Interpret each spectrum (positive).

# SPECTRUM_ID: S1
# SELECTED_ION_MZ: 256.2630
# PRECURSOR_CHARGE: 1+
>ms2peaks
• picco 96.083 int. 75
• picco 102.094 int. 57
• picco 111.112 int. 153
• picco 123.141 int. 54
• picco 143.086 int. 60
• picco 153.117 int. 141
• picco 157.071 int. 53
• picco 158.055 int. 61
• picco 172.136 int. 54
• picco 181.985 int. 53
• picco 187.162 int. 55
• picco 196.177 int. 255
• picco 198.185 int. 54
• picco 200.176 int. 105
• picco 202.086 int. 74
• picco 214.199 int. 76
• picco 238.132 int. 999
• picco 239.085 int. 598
Tentative composition C16H34NO+. Much of the strong signal is not assigned to this ion. RT 22.1 min.

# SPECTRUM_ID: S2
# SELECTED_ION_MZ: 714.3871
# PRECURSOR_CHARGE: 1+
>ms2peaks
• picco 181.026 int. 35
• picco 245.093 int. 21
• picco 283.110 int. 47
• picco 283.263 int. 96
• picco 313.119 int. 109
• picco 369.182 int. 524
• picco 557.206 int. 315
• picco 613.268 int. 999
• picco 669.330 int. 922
Precursor loses C2H7N to 669.330. Tentative formulas, best first: C30H61NNaO16+ 0.09. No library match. RT 22.2 min.

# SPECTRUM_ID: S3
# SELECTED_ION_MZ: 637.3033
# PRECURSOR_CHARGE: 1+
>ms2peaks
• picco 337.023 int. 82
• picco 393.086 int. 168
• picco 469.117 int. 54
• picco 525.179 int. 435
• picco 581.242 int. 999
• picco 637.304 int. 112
Precursor loses C4H8 to 581.242. Tentative formulas, best first: C27H50NaO15+ 0.63. The first would be C27H50O15 as [M+Na]+. Assuming C27H50NaO15+: peaks explained: 581.242 C23H42NaO15+, 525.179 C19H34NaO15+, 469.117 C15H26NaO15+, 393.086 C11H21O15+, 337.023 C7H13O15+. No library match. RT 22.3 min.

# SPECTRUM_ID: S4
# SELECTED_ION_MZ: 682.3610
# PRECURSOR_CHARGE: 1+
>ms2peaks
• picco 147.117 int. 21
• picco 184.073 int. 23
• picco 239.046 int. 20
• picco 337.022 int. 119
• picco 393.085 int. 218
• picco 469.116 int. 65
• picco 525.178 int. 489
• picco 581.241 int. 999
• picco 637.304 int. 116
Precursor loses C2H7N to 637.304. Tentative formulas, best first: C35H56NO10S+ 0.38. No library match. RT 22.3 min.

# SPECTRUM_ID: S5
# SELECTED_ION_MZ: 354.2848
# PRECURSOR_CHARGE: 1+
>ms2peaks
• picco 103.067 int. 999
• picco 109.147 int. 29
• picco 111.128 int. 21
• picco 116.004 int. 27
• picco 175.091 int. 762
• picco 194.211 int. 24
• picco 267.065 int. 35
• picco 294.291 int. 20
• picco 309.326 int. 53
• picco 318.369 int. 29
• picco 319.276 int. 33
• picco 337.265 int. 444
Likely siloxane background ion. A better scan would help confirm this. (p = 0.93). RT 22.4 min.

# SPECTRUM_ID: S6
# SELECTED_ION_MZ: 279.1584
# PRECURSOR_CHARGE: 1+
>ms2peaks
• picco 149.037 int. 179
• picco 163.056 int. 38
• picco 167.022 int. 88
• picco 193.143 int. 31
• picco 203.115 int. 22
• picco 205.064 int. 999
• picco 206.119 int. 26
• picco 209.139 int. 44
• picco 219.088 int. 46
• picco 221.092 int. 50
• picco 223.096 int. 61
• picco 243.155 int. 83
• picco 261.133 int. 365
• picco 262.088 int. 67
Composition C16H23O4+; not identified further. A better scan would help confirm this. Much of the strong signal is not assigned to this ion. RT 22.6 min.

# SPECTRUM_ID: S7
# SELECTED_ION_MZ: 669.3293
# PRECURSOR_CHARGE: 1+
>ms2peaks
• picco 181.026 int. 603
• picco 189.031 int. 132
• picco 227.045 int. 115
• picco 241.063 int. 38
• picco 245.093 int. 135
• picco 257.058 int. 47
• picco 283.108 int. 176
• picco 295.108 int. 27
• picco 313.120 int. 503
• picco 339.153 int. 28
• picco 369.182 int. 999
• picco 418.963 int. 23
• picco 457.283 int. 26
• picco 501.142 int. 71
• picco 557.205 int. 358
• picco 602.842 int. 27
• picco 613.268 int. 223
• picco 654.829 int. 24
Precursor loses C4H8 to 613.268. Tentative formulas, best first: C41H46N2NaO5+ 0.22. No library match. RT 22.6 min.

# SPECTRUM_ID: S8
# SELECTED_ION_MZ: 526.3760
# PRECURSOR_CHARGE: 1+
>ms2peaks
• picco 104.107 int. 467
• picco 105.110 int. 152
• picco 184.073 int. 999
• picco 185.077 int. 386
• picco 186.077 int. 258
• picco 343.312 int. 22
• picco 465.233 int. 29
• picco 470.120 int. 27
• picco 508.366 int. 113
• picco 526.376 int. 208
Tentative composition C26H55NO7P+. The selected precursor is its M+2 isotope peak. (p = 0.89). RT 22.7 min.

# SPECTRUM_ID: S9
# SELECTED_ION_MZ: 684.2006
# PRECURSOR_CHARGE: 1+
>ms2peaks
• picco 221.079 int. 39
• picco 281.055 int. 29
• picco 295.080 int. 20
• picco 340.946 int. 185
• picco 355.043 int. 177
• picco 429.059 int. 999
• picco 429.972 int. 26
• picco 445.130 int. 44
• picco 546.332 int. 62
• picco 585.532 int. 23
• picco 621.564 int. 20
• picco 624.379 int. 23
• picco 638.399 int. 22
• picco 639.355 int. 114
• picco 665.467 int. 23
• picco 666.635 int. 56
Likely siloxane background ion. A better scan would help confirm this. (p = 0.93). RT 22.9 min.

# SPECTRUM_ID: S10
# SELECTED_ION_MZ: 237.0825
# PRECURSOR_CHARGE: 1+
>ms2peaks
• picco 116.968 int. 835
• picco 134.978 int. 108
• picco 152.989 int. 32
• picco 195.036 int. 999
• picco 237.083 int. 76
Likely calcium adduct ion: CaC8H21O3S+. (p = 0.93). RT 22.9 min.

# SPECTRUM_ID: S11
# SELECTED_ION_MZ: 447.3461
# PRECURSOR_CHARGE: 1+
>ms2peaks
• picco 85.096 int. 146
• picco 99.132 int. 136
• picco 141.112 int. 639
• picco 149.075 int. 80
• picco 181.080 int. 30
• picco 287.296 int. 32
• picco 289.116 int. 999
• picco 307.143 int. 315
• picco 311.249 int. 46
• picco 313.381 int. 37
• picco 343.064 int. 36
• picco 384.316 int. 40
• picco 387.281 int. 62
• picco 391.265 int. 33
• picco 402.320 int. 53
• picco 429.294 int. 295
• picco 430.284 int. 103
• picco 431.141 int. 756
Tentative composition C28H47O4+. A better scan would help confirm this. Much of the strong signal is not assigned to this ion. RT 23.1 min.

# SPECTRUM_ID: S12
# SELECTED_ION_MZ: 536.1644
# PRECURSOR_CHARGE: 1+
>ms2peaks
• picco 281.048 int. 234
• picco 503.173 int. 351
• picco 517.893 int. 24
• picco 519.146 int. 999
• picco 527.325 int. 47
Likely siloxane background ion. A better scan would help confirm this. (p = 0.93). RT 23.2 min.

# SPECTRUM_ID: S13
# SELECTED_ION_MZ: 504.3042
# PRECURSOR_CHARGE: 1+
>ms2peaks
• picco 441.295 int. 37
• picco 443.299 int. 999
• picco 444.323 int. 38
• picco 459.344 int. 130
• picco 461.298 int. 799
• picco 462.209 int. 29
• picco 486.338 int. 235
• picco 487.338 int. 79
Composition C23H48NNaO7P+; not identified further. A better scan would help confirm this. RT 23.2 min.

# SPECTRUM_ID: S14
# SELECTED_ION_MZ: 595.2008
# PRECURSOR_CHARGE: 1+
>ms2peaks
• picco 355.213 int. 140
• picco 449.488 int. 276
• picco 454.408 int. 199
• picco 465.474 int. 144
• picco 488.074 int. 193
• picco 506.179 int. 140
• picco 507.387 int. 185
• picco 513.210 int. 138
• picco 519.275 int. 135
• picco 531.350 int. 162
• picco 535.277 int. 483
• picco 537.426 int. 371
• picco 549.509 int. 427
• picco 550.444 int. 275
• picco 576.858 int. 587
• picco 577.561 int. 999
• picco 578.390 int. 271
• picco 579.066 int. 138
Tentative composition C28H35O14+. Much of the strong signal is not assigned to this ion. RT 23.7 min.

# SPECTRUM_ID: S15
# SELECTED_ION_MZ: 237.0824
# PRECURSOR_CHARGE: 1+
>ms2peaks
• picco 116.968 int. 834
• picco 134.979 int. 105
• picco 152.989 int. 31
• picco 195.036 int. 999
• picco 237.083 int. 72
Likely calcium adduct ion: CaC8H21O3S+. (p = 0.93). RT 24.0 min.

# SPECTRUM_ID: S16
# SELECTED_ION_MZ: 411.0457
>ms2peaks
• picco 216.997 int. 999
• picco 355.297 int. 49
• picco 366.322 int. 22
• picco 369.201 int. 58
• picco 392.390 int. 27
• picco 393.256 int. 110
Tentative formulas, best first: C18H16ClO9+ 0.23; C18H21BrClN2O2+ 0.10. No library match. RT 24.1 min.

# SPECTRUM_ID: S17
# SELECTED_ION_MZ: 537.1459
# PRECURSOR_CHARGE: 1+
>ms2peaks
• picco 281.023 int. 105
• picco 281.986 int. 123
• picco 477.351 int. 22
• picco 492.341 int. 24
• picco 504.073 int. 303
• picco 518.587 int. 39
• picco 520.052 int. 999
Likely siloxane background ion. A better scan would help confirm this. (p = 0.93). RT 24.1 min.

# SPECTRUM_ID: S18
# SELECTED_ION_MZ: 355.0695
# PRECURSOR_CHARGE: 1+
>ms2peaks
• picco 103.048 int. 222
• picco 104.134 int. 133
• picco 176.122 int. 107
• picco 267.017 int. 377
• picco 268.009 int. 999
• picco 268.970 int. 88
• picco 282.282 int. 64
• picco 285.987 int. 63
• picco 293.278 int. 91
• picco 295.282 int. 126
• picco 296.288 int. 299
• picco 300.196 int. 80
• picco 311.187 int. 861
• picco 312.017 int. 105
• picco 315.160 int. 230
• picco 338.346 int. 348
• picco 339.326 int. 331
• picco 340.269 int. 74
Likely siloxane background ion. A better scan would help confirm this. (p = 0.93). RT 24.2 min.

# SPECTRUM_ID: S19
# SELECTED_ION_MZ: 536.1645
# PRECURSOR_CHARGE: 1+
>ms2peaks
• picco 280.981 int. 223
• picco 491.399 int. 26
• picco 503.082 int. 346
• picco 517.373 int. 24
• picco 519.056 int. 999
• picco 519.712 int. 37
Likely siloxane background ion. A better scan would help confirm this. (p = 0.93). RT 24.3 min.

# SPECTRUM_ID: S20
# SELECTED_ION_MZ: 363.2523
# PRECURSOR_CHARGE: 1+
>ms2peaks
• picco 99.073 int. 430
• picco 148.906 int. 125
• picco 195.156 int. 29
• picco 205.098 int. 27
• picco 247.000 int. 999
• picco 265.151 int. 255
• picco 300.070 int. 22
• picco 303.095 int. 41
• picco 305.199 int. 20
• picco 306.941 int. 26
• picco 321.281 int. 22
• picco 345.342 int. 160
Composition C22H35O4+; not identified further. A better scan would help confirm this. Much of the strong signal is not assigned to this ion. RT 24.6 min.

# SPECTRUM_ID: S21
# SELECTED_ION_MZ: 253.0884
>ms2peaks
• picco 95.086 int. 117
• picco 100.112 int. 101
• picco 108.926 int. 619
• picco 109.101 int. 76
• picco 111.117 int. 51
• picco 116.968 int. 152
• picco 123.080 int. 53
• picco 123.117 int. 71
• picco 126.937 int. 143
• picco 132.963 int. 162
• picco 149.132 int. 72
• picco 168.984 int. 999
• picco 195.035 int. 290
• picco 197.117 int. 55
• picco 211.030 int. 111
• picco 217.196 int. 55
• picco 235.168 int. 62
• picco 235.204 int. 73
Small ions: 149.132 C11H17+, 123.117 C9H15+, 123.080 C8H11O+, 111.117 C8H15+, 109.101 C8H13+, 95.086 C7H11+. No formula scored well. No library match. RT 24.6 min.

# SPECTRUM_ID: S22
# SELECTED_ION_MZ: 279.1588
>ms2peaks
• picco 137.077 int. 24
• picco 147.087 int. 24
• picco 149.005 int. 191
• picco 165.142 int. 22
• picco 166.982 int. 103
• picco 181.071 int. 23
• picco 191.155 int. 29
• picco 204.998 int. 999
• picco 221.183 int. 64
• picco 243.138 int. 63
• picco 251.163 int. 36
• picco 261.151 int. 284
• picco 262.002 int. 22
Composition C16H23O4+; not identified further. A better scan would help confirm this. Much of the strong signal is not assigned to this ion. RT 24.8 min.

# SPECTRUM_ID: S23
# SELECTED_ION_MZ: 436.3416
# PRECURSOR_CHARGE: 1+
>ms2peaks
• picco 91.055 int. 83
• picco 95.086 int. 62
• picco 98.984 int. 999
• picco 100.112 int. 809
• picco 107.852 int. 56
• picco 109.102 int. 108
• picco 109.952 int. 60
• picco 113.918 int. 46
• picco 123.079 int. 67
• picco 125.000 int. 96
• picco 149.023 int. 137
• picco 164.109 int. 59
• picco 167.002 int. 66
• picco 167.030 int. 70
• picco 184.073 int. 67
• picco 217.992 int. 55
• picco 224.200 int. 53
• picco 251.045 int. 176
Small ions: 109.102 C8H13+, 100.112 C6H14N+, 95.086 C7H11+, 91.055 C7H7+. No formula scored well. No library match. RT 24.8 min.

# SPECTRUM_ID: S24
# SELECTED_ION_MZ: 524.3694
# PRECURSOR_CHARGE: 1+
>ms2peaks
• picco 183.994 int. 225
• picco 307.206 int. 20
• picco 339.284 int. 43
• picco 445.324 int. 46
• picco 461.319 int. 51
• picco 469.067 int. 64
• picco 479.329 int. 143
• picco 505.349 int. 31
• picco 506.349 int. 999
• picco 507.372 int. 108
Composition C26H55NO7P+; not identified further. A better scan would help confirm this. Much of the strong signal is not assigned to this ion. RT 24.9 min.

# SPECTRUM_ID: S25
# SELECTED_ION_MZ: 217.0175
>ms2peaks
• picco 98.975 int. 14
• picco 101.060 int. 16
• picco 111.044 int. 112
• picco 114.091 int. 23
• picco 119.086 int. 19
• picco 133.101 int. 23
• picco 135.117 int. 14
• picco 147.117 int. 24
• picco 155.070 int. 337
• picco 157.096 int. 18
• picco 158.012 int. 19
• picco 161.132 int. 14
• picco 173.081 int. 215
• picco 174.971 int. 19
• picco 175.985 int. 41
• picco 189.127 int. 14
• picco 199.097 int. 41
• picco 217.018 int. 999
Small ions: 111.044 C6H7O2+. No formula scored well. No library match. RT 24.9 min.

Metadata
Species: Mus musculus
Instrument: LTQ Orbitrap Velos Pro
Method: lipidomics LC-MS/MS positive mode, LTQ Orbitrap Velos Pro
Material: lung
Time: 1 days
Study: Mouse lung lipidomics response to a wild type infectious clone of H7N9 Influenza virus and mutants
